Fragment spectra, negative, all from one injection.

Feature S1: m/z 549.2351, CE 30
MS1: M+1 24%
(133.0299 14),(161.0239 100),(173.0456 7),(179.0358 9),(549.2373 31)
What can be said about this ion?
Tentative composition C28H37O11-. This scan alone may not settle the call. Observed at 281 s.
Annotated peaks: 133.0299 = C8H5O2- | 161.0239 = C9H5O3- | 173.0456 = C7H9O5- | 179.0358 = C9H7O4- | 549.2373 = precursor

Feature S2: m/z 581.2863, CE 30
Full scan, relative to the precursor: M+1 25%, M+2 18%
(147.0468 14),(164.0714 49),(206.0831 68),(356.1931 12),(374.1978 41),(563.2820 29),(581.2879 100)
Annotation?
Tentative composition C30H43O11-. What was isolated is the M+2 isotope of that ion. Observed at 282 s.

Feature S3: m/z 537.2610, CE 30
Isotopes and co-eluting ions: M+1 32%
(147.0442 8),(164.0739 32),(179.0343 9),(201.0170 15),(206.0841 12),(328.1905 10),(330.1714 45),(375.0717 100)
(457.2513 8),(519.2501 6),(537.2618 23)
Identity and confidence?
Likely formula C30H38N2O7 ([M-H]-, ion C30H37N2O7-). Much of the strong signal is not assigned to this ion. Observed at 283 s.

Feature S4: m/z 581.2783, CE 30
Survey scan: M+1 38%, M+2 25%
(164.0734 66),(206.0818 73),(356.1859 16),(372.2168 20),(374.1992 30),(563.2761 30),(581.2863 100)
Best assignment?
Tentative composition C30H43O11-. What was isolated is the M+2 isotope of that ion. Observed at 286 s.

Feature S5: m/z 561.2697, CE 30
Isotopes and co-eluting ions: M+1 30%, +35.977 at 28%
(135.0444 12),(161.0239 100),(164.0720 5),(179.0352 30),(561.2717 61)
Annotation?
Likely formula C30H42O10 ([M-H]-, ion C30H41O10-). This scan alone may not settle the call. Observed at 287 s.
Annotated peaks: 135.0444 = C8H7O2- | 161.0239 = C9H5O3- | 179.0352 = C9H7O4- | 561.2717 = precursor

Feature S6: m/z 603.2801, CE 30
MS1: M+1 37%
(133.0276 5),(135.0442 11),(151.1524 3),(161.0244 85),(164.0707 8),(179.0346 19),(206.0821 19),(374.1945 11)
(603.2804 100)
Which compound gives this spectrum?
Unassigned. Observed at 288 s.

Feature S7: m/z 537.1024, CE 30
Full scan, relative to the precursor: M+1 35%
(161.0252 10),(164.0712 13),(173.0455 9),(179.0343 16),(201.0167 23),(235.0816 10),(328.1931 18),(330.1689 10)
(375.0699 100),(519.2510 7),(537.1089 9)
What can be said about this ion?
[M+Na-2H]- of C25H24O12, probably 3,4-di-O-caffeoylquinic acid, O=C(C=Cc1ccc(O)c(O)c1)OC1CC(O)(C(=O)O)CC(O)C1OC(=O)C=Cc1ccc(O)c(O)c1. Class: Organooxygen compounds. This ion alone may not settle the call. Observed at 289 s.
Annotated peaks: 161.0252 = C9H5O3- (piece *C(=O)C=Cc1ccc(O)c(O)c1) | 173.0455 = C7H9O5- | 179.0343 = C9H7O4- caffeate | 201.0167 = C9H6NaO4- | 235.0816 = C9H15O7- | 375.0699 = C16H16NaO9-

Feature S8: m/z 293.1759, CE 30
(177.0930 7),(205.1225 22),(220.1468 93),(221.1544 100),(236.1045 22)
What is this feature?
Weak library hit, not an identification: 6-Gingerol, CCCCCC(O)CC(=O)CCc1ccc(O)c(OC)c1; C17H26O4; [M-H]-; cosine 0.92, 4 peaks. Candidate ion formulas, none certain: C17H25O4- (92% of fragment height). Assuming C17H25O4-: fragments: 221.1544 C14H21O2-, 205.1225 C13H17O2-. Observed at 291 s.

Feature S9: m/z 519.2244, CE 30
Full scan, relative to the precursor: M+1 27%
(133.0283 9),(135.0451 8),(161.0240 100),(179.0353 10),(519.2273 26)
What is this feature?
Tentative composition C27H35O10-. Observed at 291 s.
Annotated peaks: 135.0451 = C8H7O2- | 161.0240 = C9H5O3- | 179.0353 = C9H7O4- | 519.2273 = precursor

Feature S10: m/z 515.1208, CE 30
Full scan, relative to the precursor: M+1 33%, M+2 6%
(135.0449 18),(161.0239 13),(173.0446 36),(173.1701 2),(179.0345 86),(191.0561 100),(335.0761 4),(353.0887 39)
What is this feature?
[M-H]- of C25H24O12, probably 3,4-di-O-caffeoylquinic acid, O=C(C=Cc1ccc(O)c(O)c1)OC1CC(O)(C(=O)O)CC(O)C1OC(=O)C=Cc1ccc(O)c(O)c1. Class: Organooxygen compounds. Observed at 293 s.
Annotated peaks: 135.0449 = C8H7O2- (piece *C=Cc1ccc(O)c(O)c1) | 161.0239 = C9H5O3- (piece *C(=O)C=Cc1ccc(O)c(O)c1) | 173.0446 = C7H9O5- | 179.0345 = C9H7O4- caffeate | 191.0561 = C7H11O6- quinate | 335.0761 = C16H15O8- | 353.0887 = C16H17O9-
Possible structures for C25H24O12 [M-H]- (probability): 3,4-di-O-caffeoylquinic acid, O=C(C=Cc1ccc(O)c(O)c1)OC1CC(O)(C(=O)O)CC(O)C1OC(=O)C=Cc1ccc(O)c(O)c1, p=0.70 | Isochlorogenic acid A, O=C(C=Cc1ccc(O)c(O)c1)OC1CC(O)(C(=O)O)CC(OC(=O)C=Cc2ccc(O)c(O)c2)C1O, p=0.05 | other, p=0.25

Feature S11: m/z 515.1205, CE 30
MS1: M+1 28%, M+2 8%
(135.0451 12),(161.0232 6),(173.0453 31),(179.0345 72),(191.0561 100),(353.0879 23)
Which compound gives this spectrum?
[M-H]- of C25H24O12, probably 3,4-di-O-caffeoylquinic acid, O=C(C=Cc1ccc(O)c(O)c1)OC1CC(O)(C(=O)O)CC(O)C1OC(=O)C=Cc1ccc(O)c(O)c1. Class: Organooxygen compounds. Observed at 294 s.
Annotated peaks: 135.0451 = C8H7O2- (piece *C=Cc1ccc(O)c(O)c1) | 173.0453 = C7H9O5- | 179.0345 = C9H7O4- caffeate | 191.0561 = C7H11O6- quinate | 353.0879 = C16H17O9-
Possible structures for C25H24O12 [M-H]- (probability): 3,4-di-O-caffeoylquinic acid, O=C(C=Cc1ccc(O)c(O)c1)OC1CC(O)(C(=O)O)CC(O)C1OC(=O)C=Cc1ccc(O)c(O)c1, p=0.70 | Isochlorogenic acid A, O=C(C=Cc1ccc(O)c(O)c1)OC1CC(O)(C(=O)O)CC(OC(=O)C=Cc2ccc(O)c(O)c2)C1O, p=0.05 | other, p=0.25

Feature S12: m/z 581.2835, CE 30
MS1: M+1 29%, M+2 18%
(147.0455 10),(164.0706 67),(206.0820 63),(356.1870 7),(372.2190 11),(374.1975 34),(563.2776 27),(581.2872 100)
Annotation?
Candidate ion formulas, none certain: C27H41N4O10- (86% of fragment height). Observed at 295 s.

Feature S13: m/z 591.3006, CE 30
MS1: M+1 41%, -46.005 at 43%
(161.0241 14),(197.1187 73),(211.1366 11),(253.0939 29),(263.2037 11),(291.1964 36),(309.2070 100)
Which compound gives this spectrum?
Tentative composition C28H47O13-. Observed at 295 s.
Annotated peaks: 161.0241 = C9H5O3- | 197.1187 = C11H17O3- | 291.1964 = C18H27O3- | 309.2070 = C18H29O4-

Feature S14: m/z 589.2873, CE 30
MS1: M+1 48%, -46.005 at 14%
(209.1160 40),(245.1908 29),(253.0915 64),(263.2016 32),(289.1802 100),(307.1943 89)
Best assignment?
Tentative composition C28H45O13-. Observed at 297 s.

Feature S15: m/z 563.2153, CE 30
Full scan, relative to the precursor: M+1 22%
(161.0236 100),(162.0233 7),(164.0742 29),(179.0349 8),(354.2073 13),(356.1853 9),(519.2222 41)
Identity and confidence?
Likely formula C28H36O12 ([M-H]-, ion C28H35O12-). Observed at 297 s.
Annotated peaks: 161.0236 = C9H5O3- | 179.0349 = C9H7O4- | 519.2222 = C27H35O10- loss of CO2

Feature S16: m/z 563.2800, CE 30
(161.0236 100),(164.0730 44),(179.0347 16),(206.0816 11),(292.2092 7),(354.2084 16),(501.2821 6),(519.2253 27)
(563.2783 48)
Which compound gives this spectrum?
Tentative composition C30H41O10-. What was isolated is the M+2 isotope of that ion. The spectrum may be mixed. Observed at 298 s.

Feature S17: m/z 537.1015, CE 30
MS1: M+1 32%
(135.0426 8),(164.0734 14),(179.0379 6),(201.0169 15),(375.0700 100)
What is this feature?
[M+Na-2H]- of C25H24O12, probably 3,4-di-O-caffeoylquinic acid, O=C(C=Cc1ccc(O)c(O)c1)OC1CC(O)(C(=O)O)CC(O)C1OC(=O)C=Cc1ccc(O)c(O)c1. Class: Organooxygen compounds. This ion alone may not settle the call. Observed at 300 s.
Annotated peaks: 135.0426 = C6H8NaO2- | 201.0169 = C9H6NaO4- | 375.0700 = C16H16NaO9-

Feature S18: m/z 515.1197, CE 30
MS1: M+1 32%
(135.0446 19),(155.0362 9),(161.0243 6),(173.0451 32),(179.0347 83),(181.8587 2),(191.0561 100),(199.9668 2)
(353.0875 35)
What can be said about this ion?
[M-H]- of C25H24O12, probably 3,4-di-O-caffeoylquinic acid, O=C(C=Cc1ccc(O)c(O)c1)OC1CC(O)(C(=O)O)CC(O)C1OC(=O)C=Cc1ccc(O)c(O)c1. Class: Organooxygen compounds. Observed at 304 s.
Annotated peaks: 135.0446 = C8H7O2- (piece *C=Cc1ccc(O)c(O)c1) | 161.0243 = C9H5O3- (piece *C(=O)C=Cc1ccc(O)c(O)c1) | 173.0451 = C7H9O5- | 179.0347 = C9H7O4- caffeate | 191.0561 = C7H11O6- quinate | 353.0875 = C16H17O9-
Possible structures for C25H24O12 [M-H]- (probability): 3,4-di-O-caffeoylquinic acid, O=C(C=Cc1ccc(O)c(O)c1)OC1CC(O)(C(=O)O)CC(O)C1OC(=O)C=Cc1ccc(O)c(O)c1, p=0.70 | Isochlorogenic acid A, O=C(C=Cc1ccc(O)c(O)c1)OC1CC(O)(C(=O)O)CC(OC(=O)C=Cc2ccc(O)c(O)c2)C1O, p=0.05 | other, p=0.25

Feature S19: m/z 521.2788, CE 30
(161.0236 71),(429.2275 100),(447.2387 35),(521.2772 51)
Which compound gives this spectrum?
Ion formula C28H41O9-; adduct and structure open. This scan alone may not settle the call. Observed at 306 s.
Annotated peaks: 161.0236 = C9H5O3- | 429.2275 = C25H33O6- loss of C3H8O3 | 447.2387 = C25H35O7- loss of C3H6O2 | 521.2772 = precursor

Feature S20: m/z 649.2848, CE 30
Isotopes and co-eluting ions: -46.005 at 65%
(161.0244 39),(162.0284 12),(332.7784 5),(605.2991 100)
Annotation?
Ion formula C33H45O13-; adduct and structure open. This scan alone may not settle the call. Observed at 309 s.

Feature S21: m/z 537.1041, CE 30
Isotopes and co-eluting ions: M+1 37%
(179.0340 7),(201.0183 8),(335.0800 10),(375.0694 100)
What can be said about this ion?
[M+Na-2H]- of C25H24O12; best candidate, uncertain: 3,4-di-O-caffeoylquinic acid, O=C(C=Cc1ccc(O)c(O)c1)OC1CC(O)(C(=O)O)CC(O)C1OC(=O)C=Cc1ccc(O)c(O)c1. This ion alone may not settle the call. Observed at 310 s.
Annotated peaks: 179.0340 = C9H7O4- | 375.0694 = C16H16NaO9-

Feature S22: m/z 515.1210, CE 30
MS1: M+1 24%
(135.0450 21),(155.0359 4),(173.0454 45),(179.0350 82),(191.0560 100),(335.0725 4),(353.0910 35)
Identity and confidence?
[M-H]- of C25H24O12, probably 3,4-di-O-caffeoylquinic acid, O=C(C=Cc1ccc(O)c(O)c1)OC1CC(O)(C(=O)O)CC(O)C1OC(=O)C=Cc1ccc(O)c(O)c1. Class: Organooxygen compounds. Observed at 311 s.
Annotated peaks: 135.0450 = C8H7O2- (piece *C=Cc1ccc(O)c(O)c1) | 173.0454 = C7H9O5- | 179.0350 = C9H7O4- caffeate | 191.0560 = C7H11O6- quinate
Possible structures for C25H24O12 [M-H]- (probability): 3,4-di-O-caffeoylquinic acid, O=C(C=Cc1ccc(O)c(O)c1)OC1CC(O)(C(=O)O)CC(O)C1OC(=O)C=Cc1ccc(O)c(O)c1, p=0.70 | Isochlorogenic acid A, O=C(C=Cc1ccc(O)c(O)c1)OC1CC(O)(C(=O)O)CC(OC(=O)C=Cc2ccc(O)c(O)c2)C1O, p=0.05 | other, p=0.25

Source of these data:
Sample origin: Ipomoea batatas
Acquired on: Shimadzu LCMS-9030
Preparation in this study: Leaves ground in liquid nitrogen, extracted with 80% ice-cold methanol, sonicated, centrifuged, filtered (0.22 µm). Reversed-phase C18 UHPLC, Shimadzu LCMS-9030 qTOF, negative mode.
Run details: extract: 80% methanol; method: reversed-phase C18, negative mode, Shimadzu LCMS-9030 qTOF; material: leaves; strain: Blesbok
Project: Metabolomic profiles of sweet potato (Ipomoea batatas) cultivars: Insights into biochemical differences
